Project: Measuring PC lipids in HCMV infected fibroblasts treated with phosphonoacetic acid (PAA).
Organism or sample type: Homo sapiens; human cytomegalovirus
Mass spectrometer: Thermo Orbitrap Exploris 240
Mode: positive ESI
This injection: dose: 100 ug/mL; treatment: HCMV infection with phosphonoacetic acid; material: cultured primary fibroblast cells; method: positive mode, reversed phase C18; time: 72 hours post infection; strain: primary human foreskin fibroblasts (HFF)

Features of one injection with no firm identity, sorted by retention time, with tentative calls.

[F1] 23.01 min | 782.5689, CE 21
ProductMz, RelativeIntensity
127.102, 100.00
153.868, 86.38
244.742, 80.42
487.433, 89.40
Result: Tentative composition C44H81NO8P+. Much of the strong signal is not assigned to this ion.

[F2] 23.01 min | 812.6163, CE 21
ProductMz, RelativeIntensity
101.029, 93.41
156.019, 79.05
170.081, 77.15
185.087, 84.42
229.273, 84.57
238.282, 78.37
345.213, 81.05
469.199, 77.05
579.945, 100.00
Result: Tentative composition C46H87NO8P+. Much of the strong signal is not assigned to this ion.

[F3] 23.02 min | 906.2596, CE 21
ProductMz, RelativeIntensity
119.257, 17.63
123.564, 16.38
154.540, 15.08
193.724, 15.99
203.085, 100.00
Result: Likely siloxane background ion. This scan alone may not settle the call. Estimated probability 0.93.
